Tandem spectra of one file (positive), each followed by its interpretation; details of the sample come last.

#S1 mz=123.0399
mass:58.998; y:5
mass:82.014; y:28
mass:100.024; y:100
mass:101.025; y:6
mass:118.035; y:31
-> Probably not a sample metabolite as such: magnesium adduct ion, MgC4H7N2O+. Estimated probability 0.89. Retention 13 s.

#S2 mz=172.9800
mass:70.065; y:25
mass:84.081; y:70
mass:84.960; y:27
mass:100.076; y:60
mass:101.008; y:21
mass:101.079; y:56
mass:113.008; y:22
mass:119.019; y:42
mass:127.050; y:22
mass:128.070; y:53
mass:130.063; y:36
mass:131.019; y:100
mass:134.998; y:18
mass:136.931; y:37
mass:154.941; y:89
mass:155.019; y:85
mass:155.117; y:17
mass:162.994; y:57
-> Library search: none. No formula scored well. Retention 14 s.

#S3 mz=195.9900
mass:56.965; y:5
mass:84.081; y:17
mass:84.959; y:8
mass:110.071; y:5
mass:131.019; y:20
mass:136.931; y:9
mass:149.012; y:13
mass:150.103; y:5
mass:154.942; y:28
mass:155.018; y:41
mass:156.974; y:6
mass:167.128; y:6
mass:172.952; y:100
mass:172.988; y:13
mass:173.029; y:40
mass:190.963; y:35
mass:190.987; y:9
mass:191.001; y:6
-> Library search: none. No formula scored well. Retention 14 s.

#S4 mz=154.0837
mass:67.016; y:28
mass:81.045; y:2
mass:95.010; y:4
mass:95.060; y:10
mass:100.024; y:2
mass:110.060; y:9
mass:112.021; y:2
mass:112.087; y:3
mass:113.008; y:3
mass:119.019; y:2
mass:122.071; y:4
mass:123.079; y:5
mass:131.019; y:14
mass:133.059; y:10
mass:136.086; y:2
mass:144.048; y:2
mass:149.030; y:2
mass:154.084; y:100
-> Composition C6H13NNaO2+; not identified further. This scan alone may not settle the call. Retention 16 s.

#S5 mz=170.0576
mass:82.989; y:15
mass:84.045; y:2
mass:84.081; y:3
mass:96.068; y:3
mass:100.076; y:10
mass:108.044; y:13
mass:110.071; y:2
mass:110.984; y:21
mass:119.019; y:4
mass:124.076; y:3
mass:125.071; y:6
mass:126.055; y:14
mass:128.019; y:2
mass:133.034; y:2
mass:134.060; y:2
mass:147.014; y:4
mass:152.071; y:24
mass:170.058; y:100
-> Composition C6H13KNO2+; not identified further. Another ion of the same compound would help confirm this. Retention 16 s.

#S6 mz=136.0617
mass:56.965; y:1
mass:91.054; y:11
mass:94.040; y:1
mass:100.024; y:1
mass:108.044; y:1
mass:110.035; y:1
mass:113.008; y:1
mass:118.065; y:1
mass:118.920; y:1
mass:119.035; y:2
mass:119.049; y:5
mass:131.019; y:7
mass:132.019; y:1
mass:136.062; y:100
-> Composition C5H6N5+; not identified further. Retention 17 s.

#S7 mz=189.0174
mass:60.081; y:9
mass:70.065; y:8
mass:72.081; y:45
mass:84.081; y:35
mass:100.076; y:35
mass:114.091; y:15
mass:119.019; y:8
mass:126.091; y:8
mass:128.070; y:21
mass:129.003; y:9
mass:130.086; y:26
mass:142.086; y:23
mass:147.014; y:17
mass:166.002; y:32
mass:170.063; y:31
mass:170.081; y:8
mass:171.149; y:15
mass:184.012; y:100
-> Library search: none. No formula scored well. Retention 18 s.

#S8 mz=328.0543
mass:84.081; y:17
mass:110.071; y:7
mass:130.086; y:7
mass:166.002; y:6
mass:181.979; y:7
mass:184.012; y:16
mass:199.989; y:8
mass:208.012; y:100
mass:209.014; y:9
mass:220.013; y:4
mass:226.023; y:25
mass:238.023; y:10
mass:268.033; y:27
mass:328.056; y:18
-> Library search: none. Formula candidates: C8H15N3O9P+ (84% of fragment height). Losses from the precursor: C2H4O2 to 268.033. Low-mass fragments fit 110.071 C5H8N3+, 84.081 C5H10N+. Retention 18 s.

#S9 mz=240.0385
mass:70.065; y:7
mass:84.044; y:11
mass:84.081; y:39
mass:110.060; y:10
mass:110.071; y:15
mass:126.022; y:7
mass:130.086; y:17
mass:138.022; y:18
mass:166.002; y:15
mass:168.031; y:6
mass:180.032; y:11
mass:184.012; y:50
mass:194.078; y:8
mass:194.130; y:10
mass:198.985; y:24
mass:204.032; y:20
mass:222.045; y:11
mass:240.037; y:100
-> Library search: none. No formula scored well. Low-mass fragments fit 84.044 C4H6NO+. Retention 18 s.

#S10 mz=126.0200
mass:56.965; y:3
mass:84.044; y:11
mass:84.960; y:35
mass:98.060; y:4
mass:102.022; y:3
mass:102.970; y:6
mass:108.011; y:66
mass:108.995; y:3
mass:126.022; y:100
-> Ion C2H8NO3S+, likely [M+H]+ of C2H7NO3S; structure open. Estimated probability 0.82. Retention 19 s.
Assigned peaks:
m/z 126.022 C2H8NO3S+ (precursor)
m/z 108.995 C2H5O3S+ loss of NH3
m/z 108.011 C2H6NO2S+ loss of H2O
Chance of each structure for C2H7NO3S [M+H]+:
Taurine, NCCS(=O)(=O)O (0.48)
other (0.52)

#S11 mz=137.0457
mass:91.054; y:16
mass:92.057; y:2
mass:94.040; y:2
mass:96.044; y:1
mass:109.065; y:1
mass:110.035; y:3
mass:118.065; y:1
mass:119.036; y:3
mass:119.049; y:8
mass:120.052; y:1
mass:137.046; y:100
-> Composition C5H5N4O+; not identified further. Retention 20 s.

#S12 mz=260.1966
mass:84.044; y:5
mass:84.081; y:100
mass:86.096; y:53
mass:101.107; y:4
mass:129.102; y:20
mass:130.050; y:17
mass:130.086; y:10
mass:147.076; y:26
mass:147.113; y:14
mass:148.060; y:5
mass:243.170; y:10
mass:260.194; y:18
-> Likely H-Lys-Leu-OH, CC(C)CC(NC(=O)C(N)CCCCN)C(=O)O or a close isomer (C12H25N3O3, [M+H]+). Estimated probability 0.75. Retention 22 s.
Assigned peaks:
m/z 260.194 C12H26N3O3+ (precursor)
m/z 243.170 C12H23N2O3+ loss of NH3
m/z 147.113 C6H15N2O2+ loss of C6H11NO
m/z 147.076 C5H11N2O3+ loss of C7H15N
m/z 130.086 C6H12NO2+ loss of C6H14N2O
m/z 130.050 C5H8NO3+ loss of C7H18N2
m/z 129.102 C6H13N2O+ loss of C6H13NO2
m/z 101.107 C5H13N2+ loss of C7H13NO3
m/z 86.096 C5H12N+ loss of C7H14N2O3
m/z 84.081 C5H10N+ loss of C7H16N2O3
m/z 84.044 C4H6NO+ loss of C8H20N2O2
Chance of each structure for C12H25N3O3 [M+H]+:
Lysyl-Isoleucine, CCC(C)C(NC(=O)C(N)CCCCN)C(=O)O (0.09)
isoleucyl-lysine, CCC(C)C(N)C(=O)NC(CCCCN)C(=O)O (0.05)
H-Lys-Leu-OH, CC(C)CC(NC(=O)C(N)CCCCN)C(=O)O (0.05)
6-amino-2-(2-aminohexanoylamino)hexanoic acid, CCCCC(N)C(=O)NC(CCCCN)C(=O)O (0.03)
other (0.78)

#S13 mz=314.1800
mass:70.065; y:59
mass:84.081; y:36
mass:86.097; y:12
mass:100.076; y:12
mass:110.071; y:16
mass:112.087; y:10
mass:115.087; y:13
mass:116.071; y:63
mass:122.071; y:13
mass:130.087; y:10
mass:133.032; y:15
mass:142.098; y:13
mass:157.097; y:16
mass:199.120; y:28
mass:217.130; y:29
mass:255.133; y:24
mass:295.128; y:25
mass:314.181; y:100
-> Ion formula probably C12H28NO8+. The call may need more than this one scan. Estimated probability 0.54. Retention 27 s.

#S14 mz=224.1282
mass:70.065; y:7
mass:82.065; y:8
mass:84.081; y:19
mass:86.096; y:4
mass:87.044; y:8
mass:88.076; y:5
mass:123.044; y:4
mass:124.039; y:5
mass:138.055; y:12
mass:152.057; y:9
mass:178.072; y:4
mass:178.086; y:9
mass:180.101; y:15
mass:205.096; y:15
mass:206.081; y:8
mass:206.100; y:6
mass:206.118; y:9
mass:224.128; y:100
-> Ion formula probably C12H18NO3+. Estimated probability 0.82. Retention 28 s.
Assigned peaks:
m/z 224.128 C12H18NO3+ (precursor)
m/z 206.118 C12H16NO2+ loss of H2O
m/z 180.101 C10H14NO2+ loss of C2H4O
m/z 178.086 C10H12NO2+ loss of C2H6O
m/z 138.055 C7H8NO2+ loss of C5H10O
m/z 124.039 C6H6NO2+ loss of C6H12O
m/z 123.044 C7H7O2+ loss of C5H11NO
m/z 88.076 C4H10NO+ loss of C8H8O2
m/z 87.044 C4H7O2+ loss of C8H11NO
m/z 86.096 C5H12N+ loss of C7H6O3
m/z 84.081 C5H10N+ loss of C7H8O3
m/z 82.065 C5H8N+ loss of C7H10O3
m/z 70.065 C4H8N+ loss of C8H10O3

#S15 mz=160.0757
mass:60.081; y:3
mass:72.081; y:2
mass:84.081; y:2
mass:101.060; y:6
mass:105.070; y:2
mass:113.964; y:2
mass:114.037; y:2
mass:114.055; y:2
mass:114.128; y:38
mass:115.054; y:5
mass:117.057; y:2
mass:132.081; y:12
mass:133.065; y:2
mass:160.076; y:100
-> Ion formula probably C10H10NO+. Retention 28 s.

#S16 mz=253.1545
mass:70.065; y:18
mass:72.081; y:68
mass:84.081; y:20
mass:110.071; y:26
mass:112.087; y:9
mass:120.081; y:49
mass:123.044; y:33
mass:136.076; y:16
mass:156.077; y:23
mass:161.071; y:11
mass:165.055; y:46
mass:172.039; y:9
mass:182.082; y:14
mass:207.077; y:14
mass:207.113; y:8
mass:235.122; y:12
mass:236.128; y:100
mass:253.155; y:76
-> [M+H]+ of C13H20N2O3, probably N-(4-aminobutyl)-3-(3,4-dihydroxyphenyl)propanimidic acid, NCCCCNC(=O)CCc1ccc(O)c(O)c1. Estimated probability 0.71. Retention 28 s.
Assigned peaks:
m/z 253.155 C13H21N2O3+ (precursor)
m/z 236.128 C13H18NO3+ loss of NH3
m/z 207.113 C11H15N2O2+ loss of C2H6O
m/z 182.082 C9H12NO3+ loss of C4H9N
m/z 165.055 C9H9O3+ loss of C4H12N2
m/z 136.076 C8H10NO+ loss of C5H11NO2
m/z 123.044 C7H7O2+ loss of C6H14N2O
m/z 120.081 C8H10N+ loss of C5H11NO3
m/z 84.081 C5H10N+ loss of C8H11NO3
m/z 72.081 C4H10N+ loss of C9H11NO3
m/z 70.065 C4H8N+ loss of C9H13NO3
Chance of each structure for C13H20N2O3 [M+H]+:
N-(4-aminobutyl)-3-(3,4-dihydroxyphenyl)propanimidic acid, NCCCCNC(=O)CCc1ccc(O)c(O)c1 (0.71)
other (0.29)

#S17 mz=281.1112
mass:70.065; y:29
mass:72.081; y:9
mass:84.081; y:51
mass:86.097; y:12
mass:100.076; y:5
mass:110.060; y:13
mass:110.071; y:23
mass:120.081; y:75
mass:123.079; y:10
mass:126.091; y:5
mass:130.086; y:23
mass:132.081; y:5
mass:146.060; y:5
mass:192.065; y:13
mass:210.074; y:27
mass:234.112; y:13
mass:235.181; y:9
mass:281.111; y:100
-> Ion formula probably C11H18N2NaO5+. Another ion of the same compound would help confirm this. Estimated probability 0.64. Retention 30 s.
Assigned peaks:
m/z 281.111 C11H18N2NaO5+ (precursor)
m/z 210.074 C8H13NNaO4+ loss of C3H5NO
m/z 192.065 C10H10NO3+ loss of CH8NNaO2
m/z 146.060 C9H8NO+ loss of C2H10NNaO4
m/z 132.081 C9H10N+ loss of C2H8NNaO5
m/z 130.086 C6H12NO2+ loss of C5H6NNaO3
m/z 126.091 C7H12NO+ loss of C4H6NNaO4
m/z 120.081 C8H10N+ loss of C3H8NNaO5
m/z 110.060 C6H8NO+ loss of C5H10NNaO4
m/z 100.076 C5H10NO+ loss of C6H8NNaO4
m/z 86.097 C5H12N+ loss of C6H6NNaO5
m/z 84.081 C5H10N+ loss of C6H8NNaO5
m/z 72.081 C4H10N+
m/z 70.065 C4H8N+

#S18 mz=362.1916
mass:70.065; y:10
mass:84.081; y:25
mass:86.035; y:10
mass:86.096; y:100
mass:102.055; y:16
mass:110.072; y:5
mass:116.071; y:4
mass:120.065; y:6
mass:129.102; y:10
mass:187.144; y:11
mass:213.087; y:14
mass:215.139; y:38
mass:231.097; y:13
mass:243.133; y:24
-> Tentatively Leu-Thr-Glu, CC(C)CC(N)C(=O)NC(C(=O)NC(CCC(=O)O)C(=O)O)C(C)O or a related isomer (C15H27N3O7, [M+H]+). Estimated probability 0.51. Retention 33 s.
Assigned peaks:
m/z 243.133 C11H19N2O4+ loss of C4H9NO3
m/z 231.097 C9H15N2O5+ loss of C6H13NO2
m/z 215.139 C10H19N2O3+ loss of C5H9NO4
m/z 213.087 C9H13N2O4+ loss of C6H15NO3
m/z 187.144 C9H19N2O2+ loss of C6H9NO5
m/z 129.102 C6H13N2O+
m/z 120.065 C4H10NO3+
m/z 116.071 C5H10NO2+
m/z 110.072 C5H8N3+
m/z 102.055 C4H8NO2+
m/z 86.096 C5H12N+
m/z 84.081 C5H10N+
m/z 70.065 C4H8N+
Chance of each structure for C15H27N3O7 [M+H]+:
Leu-Glu-Thr, CC(C)CC(N)C(=O)NC(CCC(=O)O)C(=O)NC(C(=O)O)C(C)O (0.09)
Ile-Glu-Thr, CCC(C)C(N)C(=O)NC(CCC(=O)O)C(=O)NC(C(=O)O)C(C)O (0.05)
Leu-Thr-Glu, CC(C)CC(N)C(=O)NC(C(=O)NC(CCC(=O)O)C(=O)O)C(C)O (0.04)
other (0.82)

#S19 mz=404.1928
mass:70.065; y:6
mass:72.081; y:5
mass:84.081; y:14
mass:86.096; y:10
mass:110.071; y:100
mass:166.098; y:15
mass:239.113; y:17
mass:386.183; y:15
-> Likely CC(O)C(NC(=O)C(N)Cc1cnc[nH]1)C(=O)NC(Cc1ccccc1)C(=O)O or a close isomer (C19H25N5O5, [M+H]+). Estimated probability 0.74. Retention 33 s.
Assigned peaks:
m/z 386.183 C19H24N5O4+ loss of H2O
m/z 239.113 C10H15N4O3+ loss of C9H11NO2
m/z 166.098 C8H12N3O+
m/z 110.071 C5H8N3+
m/z 86.096 C5H12N+
m/z 84.081 C5H10N+
m/z 72.081 C4H10N+
m/z 70.065 C4H8N+
Chance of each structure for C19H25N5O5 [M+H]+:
CC(O)C(NC(=O)C(N)Cc1cnc[nH]1)C(=O)NC(Cc1ccccc1)C(=O)O (0.74)
other (0.26)

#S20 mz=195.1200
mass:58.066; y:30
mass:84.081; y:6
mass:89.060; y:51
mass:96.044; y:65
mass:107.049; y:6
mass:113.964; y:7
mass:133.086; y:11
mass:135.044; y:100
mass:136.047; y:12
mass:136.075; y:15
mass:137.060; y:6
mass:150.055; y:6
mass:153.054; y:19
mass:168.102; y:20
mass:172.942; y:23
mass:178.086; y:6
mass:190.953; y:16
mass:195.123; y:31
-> Ion formula probably C11H16NO2+. The selected precursor is its M+1 isotope peak. Estimated probability 0.65. Retention 34 s.

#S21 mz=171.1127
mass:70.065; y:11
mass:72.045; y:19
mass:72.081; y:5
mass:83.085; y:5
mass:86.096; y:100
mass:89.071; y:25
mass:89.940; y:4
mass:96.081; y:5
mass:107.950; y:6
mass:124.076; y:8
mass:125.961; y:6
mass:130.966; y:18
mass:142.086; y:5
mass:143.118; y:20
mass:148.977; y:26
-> Ion C8H15N2O2+, likely [M+H]+ of C8H14N2O2; structure open. Estimated probability 0.70. Retention 34 s.
Assigned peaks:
m/z 143.118 C7H15N2O+ loss of CO
m/z 142.086 C7H12NO2+ loss of CH3N
m/z 124.076 C7H10NO+ loss of CH5NO
m/z 96.081 C6H10N+ loss of C2H5NO2
m/z 89.071 C3H9N2O+ loss of C5H6O
m/z 86.096 C5H12N+ loss of C3H3NO2
m/z 83.085 C6H11+ loss of C2H4N2O2
m/z 72.081 C4H10N+ loss of C4H5NO2
m/z 72.045 C3H6NO+ loss of C5H9NO
m/z 70.065 C4H8N+ loss of C4H7NO2
Chance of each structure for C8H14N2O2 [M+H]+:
2-methyl-5-propan-2-yl-2,5-dihydropyrazine-3,6-diol, CC1N=C(O)C(C(C)C)N=C1O (0.06)
3-(2-methylpropyl)piperazine-2,5-dione, CC(C)CC1NC(=O)CNC1=O (0.04)
other (0.90)

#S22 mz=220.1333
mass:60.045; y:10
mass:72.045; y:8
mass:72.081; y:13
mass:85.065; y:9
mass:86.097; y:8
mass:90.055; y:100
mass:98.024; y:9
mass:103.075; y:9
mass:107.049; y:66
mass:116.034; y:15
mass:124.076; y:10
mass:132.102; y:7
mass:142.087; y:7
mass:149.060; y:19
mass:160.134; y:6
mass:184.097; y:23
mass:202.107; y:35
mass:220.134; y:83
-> Ion formula probably C13H18NO2+. This scan alone may not settle the call. Estimated probability 0.81. Retention 38 s.
Assigned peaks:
m/z 220.134 C13H18NO2+ (precursor)
m/z 149.060 C9H9O2+ loss of C4H9N
m/z 142.087 C7H12NO2+ loss of C6H6
m/z 132.102 C6H14NO2+ loss of C7H4
m/z 124.076 C7H10NO+ loss of C6H8O
m/z 107.049 C7H7O+ loss of C6H11NO
m/z 103.075 C5H11O2+ loss of C8H7N
m/z 98.024 C4H4NO2+ loss of C9H14
m/z 90.055 C3H8NO2+ loss of C10H10
m/z 86.097 C5H12N+ loss of C8H6O2
m/z 85.065 C5H9O+ loss of C8H9NO
m/z 72.081 C4H10N+ loss of C9H8O2
m/z 72.045 C3H6NO+ loss of C10H12O
m/z 60.045 C2H6NO+ loss of C11H12O

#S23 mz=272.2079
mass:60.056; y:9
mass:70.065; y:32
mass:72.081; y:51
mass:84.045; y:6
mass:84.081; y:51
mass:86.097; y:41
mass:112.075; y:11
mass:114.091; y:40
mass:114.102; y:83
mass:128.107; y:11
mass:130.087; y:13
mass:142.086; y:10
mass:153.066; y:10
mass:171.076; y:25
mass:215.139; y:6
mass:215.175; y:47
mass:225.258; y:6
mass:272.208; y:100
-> Ion C12H26N5O2+, likely [M+H]+ of C12H25N5O2; structure open. Class: Carboxylic acids and derivatives. This scan alone may not settle the call. Estimated probability 0.80. Retention 38 s.
Assigned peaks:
m/z 272.208 C12H26N5O2+ (precursor)
m/z 215.175 C11H23N2O2+ loss of CH3N3
m/z 142.086 C7H12NO2+ loss of C5H14N4
m/z 130.087 C6H12NO2+ loss of C6H14N4
m/z 128.107 C7H14NO+ loss of C5H12N4O
m/z 114.102 C5H12N3+ loss of C7H14N2O2
m/z 114.091 C6H12NO+ loss of C6H14N4O
m/z 112.075 C6H10NO+ loss of C6H16N4O
m/z 86.097 C5H12N+ loss of C7H14N4O2
m/z 84.081 C5H10N+ loss of C7H16N4O2
m/z 84.045 C4H6NO+ loss of C8H20N4O
m/z 72.081 C4H10N+
m/z 70.065 C4H8N+
Chance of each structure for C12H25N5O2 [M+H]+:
CC(=O)NC(C(=O)NCCCCNC(=N)N)C(C)C (in silico) (0.13)
CCC(C)C(NC=O)C(=O)NCCCCNC(=N)N (in silico) (0.03)
other (0.84)

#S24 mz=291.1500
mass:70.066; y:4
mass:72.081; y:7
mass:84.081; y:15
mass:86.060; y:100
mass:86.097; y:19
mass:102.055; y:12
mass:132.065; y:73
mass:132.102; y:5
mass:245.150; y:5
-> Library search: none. No formula scored well. Low-mass fragments fit 132.102 C6H14NO2+, 132.065 C5H10NO3+, 102.055 C4H8NO2+, 86.097 C5H12N+, 86.060 C4H8NO+, 84.081 C5H10N+, 72.081 C4H10N+. Retention 40 s.

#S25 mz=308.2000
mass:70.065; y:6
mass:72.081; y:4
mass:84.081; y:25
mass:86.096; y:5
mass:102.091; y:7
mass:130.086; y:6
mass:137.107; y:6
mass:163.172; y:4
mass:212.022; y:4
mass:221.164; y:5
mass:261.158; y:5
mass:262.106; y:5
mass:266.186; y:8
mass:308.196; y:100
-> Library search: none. Formula candidates: C21H26NO+ (44% of fragment height). Top candidate: [M+H]+ of C21H25NO. Under C21H26NO+: fragment formulas: 102.091 C5H12NO+, 86.096 C5H12N+, 84.081 C5H10N+, 72.081 C4H10N+, 70.065 C4H8N+. Retention 41 s.

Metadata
Organism or sample type: Mus musculus
MS platform: Q Exactive
Preparation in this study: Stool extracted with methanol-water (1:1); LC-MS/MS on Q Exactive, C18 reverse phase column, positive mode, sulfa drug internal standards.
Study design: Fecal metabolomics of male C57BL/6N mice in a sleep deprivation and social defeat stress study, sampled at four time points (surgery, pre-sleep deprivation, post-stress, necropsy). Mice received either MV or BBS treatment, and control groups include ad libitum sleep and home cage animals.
Extract: methanol-water (1:1)
Material: stool
Sleep: ad libitum
Latitude and longitude as deposited: 42.06 N, 87.67 W
Method: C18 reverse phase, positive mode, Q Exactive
Treatment: MV
Time: pre sleep deprivation
Strain: C57BL/6N
Study: ONR Primary - Stool
MassIVE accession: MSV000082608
